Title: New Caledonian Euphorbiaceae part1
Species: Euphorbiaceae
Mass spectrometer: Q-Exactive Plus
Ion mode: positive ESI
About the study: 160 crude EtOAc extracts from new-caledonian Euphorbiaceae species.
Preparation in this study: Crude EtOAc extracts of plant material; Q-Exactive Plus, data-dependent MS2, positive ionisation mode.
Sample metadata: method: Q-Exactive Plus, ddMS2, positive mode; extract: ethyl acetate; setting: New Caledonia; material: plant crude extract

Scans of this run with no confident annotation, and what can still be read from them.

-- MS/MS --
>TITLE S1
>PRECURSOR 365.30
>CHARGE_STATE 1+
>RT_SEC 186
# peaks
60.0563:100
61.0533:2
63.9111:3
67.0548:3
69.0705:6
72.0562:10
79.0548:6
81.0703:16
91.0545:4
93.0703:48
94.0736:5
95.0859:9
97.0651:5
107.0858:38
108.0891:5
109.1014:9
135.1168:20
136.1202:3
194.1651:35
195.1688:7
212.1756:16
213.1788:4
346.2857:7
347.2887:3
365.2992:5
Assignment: Best ion formula, uncertain: C21H38N3O2+. What was isolated is the M+1 isotope of that ion.

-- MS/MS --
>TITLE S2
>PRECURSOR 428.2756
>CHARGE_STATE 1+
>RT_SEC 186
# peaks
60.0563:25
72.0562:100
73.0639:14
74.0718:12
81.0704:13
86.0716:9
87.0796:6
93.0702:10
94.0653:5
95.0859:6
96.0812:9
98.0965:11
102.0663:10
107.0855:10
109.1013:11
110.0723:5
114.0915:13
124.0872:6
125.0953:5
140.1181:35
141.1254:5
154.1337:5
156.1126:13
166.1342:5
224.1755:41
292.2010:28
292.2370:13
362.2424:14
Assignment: By mass alone: 166.1342 C9H16N3+, 156.1126 C7H14N3O+, 154.1337 C8H16N3+, 140.1181 C7H14N3+, 124.0872 C6H10N3+, 114.0915 C6H12NO+, 109.1013 C8H13+, 107.0855 C8H11+, 102.0663 C3H8N3O+, 98.0965 C6H12N+, 96.0812 C6H10N+, 95.0859 C7H11+, 94.0653 C6H8N+, 93.0702 C7H9+, 81.0704 C6H9+, 74.0718 C2H8N3+. No formula scored well. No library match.

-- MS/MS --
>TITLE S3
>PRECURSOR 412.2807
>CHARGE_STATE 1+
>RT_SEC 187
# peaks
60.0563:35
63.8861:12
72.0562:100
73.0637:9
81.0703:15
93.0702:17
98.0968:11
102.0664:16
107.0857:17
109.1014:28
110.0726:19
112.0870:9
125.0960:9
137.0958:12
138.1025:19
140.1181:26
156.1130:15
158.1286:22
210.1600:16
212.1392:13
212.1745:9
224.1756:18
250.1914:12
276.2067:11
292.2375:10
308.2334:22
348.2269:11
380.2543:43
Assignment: By mass alone: 158.1286 C7H16N3O+, 156.1130 C7H14N3O+, 140.1181 C7H14N3+, 138.1025 C7H12N3+, 112.0870 C5H10N3+, 109.1014 C8H13+, 107.0857 C8H11+, 102.0664 C3H8N3O+, 98.0968 C6H12N+, 93.0702 C7H9+, 81.0703 C6H9+. No formula scored well. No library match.

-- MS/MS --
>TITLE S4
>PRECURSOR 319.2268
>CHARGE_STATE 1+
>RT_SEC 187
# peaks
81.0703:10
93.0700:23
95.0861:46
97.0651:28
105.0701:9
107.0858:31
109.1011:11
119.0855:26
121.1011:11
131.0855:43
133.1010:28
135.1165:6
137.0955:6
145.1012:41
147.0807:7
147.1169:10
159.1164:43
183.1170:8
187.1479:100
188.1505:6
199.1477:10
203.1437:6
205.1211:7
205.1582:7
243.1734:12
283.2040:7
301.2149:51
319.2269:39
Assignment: By mass alone: 159.1164 C12H15+, 147.1169 C11H15+, 145.1012 C11H13+, 131.0855 C10H11+, 119.0855 C9H11+, 109.1011 C8H13+, 107.0858 C8H11+, 105.0701 C8H9+, 97.0651 C6H9O+, 95.0861 C7H11+, 93.0700 C7H9+, 81.0703 C6H9+. No formula scored well. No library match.

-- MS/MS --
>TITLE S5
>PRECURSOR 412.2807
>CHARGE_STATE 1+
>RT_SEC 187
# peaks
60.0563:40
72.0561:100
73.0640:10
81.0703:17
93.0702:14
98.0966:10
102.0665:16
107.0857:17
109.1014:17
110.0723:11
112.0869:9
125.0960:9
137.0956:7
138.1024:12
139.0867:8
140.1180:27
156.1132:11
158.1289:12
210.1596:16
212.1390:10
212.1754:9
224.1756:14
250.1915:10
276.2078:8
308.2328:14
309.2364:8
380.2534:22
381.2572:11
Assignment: By mass alone: 158.1289 C7H16N3O+, 156.1132 C7H14N3O+, 140.1180 C7H14N3+, 139.0867 C7H11N2O+, 138.1024 C7H12N3+, 112.0869 C5H10N3+, 109.1014 C8H13+, 107.0857 C8H11+, 98.0966 C6H12N+, 93.0702 C7H9+, 81.0703 C6H9+. No formula scored well. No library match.

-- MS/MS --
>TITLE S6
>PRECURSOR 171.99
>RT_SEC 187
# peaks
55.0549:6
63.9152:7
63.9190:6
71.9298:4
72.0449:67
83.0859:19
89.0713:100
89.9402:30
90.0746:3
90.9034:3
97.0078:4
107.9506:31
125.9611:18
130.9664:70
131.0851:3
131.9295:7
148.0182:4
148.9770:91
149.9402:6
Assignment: Likely inorganic or metal-containing ion.

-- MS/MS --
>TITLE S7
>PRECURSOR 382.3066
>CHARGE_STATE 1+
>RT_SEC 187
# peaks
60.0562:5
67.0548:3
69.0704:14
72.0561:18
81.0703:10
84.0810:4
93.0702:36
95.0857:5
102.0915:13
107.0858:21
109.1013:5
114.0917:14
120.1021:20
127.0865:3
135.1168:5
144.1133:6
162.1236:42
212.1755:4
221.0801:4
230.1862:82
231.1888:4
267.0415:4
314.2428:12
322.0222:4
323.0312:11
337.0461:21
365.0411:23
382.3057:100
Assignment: By mass alone: 162.1236 C6H16N3O2+, 144.1133 C6H14N3O+, 120.1021 C5H14NO2+, 114.0917 C6H12NO+, 109.1013 C8H13+, 107.0858 C8H11+, 102.0915 C5H12NO+, 95.0857 C7H11+, 93.0702 C7H9+, 81.0703 C6H9+, 69.0704 C5H9+. No formula scored well. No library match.

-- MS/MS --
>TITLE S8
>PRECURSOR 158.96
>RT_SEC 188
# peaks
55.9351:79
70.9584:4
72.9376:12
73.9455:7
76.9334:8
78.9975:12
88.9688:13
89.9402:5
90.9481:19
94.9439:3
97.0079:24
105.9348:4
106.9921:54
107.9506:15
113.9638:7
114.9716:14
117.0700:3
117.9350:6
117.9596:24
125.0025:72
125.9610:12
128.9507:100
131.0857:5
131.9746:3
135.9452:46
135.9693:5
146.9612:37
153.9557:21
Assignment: Likely inorganic or metal-containing ion.

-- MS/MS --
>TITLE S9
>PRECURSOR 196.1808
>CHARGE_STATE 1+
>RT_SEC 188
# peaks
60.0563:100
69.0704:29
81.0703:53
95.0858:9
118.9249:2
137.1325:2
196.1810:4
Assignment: By mass alone: 95.0858 C7H11+, 81.0703 C6H9+, 69.0704 C5H9+. No formula scored well. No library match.

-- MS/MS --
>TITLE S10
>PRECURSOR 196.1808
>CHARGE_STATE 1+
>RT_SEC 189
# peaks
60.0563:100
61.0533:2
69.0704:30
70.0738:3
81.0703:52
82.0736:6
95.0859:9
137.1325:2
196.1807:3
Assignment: By mass alone: 95.0859 C7H11+, 81.0703 C6H9+, 69.0704 C5H9+. No formula scored well. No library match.

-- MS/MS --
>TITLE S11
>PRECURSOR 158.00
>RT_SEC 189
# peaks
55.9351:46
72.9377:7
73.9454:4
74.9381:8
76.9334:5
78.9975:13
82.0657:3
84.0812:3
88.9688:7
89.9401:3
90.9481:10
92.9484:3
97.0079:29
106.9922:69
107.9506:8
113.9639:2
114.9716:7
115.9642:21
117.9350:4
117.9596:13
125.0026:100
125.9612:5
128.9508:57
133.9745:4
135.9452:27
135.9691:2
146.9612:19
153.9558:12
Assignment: Likely inorganic or metal-containing ion.

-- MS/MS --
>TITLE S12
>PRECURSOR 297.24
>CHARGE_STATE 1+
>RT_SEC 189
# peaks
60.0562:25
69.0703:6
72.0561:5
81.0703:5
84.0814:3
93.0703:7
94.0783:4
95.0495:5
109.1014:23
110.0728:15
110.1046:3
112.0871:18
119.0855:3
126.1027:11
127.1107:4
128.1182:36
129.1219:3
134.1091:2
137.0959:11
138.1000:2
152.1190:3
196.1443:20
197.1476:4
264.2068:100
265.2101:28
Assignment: By mass alone: 128.1182 C6H14N3+, 126.1027 C6H12N3+, 112.0871 C5H10N3+, 95.0495 C6H7O+, 93.0703 C7H9+, 81.0703 C6H9+, 69.0703 C5H9+. No formula scored well. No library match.

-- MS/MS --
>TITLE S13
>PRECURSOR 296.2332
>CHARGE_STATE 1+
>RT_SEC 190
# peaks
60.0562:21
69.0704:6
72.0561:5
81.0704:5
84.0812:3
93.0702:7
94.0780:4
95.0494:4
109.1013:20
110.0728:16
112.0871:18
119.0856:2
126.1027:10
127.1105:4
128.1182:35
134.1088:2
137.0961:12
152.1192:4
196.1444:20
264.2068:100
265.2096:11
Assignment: By mass alone: 137.0961 C9H13O+, 128.1182 C6H14N3+, 126.1027 C6H12N3+, 112.0871 C5H10N3+, 109.1013 C8H13+, 93.0702 C7H9+, 81.0704 C6H9+, 69.0704 C5H9+. No formula scored well. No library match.

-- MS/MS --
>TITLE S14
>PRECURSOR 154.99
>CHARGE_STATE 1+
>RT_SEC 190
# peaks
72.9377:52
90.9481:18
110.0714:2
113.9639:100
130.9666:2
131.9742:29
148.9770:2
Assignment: Likely inorganic or metal-containing ion.

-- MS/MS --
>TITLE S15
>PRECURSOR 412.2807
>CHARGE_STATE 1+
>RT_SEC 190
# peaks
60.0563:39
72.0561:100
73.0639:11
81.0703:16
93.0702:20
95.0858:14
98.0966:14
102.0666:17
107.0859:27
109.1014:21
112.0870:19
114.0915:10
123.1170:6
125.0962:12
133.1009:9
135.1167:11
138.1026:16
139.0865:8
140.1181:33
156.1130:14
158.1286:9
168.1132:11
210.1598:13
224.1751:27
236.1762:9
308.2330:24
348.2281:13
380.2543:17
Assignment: By mass alone: 168.1132 C8H14N3O+, 158.1286 C7H16N3O+, 156.1130 C7H14N3O+, 140.1181 C7H14N3+, 138.1026 C7H12N3+, 125.0962 C8H13O+, 123.1170 C9H15+, 114.0915 C6H12NO+, 112.0870 C5H10N3+, 109.1014 C8H13+, 107.0859 C8H11+, 98.0966 C6H12N+, 95.0858 C7H11+, 93.0702 C7H9+, 81.0703 C6H9+. No formula scored well. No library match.

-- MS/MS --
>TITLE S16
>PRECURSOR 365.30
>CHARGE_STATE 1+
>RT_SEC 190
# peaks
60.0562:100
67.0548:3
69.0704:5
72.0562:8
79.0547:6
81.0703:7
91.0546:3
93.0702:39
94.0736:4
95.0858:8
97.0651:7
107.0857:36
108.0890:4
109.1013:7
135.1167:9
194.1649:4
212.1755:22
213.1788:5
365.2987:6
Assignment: Best ion formula, uncertain: C21H38N3O2+. What was isolated is the M+1 isotope of that ion.

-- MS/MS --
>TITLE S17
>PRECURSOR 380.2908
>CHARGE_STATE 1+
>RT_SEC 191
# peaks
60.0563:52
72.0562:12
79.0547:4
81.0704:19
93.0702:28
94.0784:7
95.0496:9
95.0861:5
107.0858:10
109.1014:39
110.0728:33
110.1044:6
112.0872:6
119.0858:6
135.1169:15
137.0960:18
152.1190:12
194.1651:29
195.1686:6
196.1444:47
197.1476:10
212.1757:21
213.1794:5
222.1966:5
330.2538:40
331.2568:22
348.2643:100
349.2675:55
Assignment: By mass alone: 119.0858 C9H11+, 112.0872 C5H10N3+, 109.1014 C8H13+, 107.0858 C8H11+, 95.0861 C7H11+, 95.0496 C6H7O+, 93.0702 C7H9+, 81.0704 C6H9+. No formula scored well. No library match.

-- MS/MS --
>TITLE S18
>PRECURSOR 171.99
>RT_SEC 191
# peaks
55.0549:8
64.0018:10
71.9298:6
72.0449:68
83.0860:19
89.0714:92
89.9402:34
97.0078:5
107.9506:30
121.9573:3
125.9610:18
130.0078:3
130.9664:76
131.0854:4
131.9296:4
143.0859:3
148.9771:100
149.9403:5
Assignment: Likely inorganic or metal-containing ion.

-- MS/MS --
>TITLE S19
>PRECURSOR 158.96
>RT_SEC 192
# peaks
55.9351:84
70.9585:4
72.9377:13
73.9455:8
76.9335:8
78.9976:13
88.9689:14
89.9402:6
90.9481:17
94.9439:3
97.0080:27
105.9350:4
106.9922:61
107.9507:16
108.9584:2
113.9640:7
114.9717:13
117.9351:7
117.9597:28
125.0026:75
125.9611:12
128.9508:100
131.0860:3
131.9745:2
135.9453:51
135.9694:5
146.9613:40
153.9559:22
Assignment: Likely inorganic or metal-containing ion.
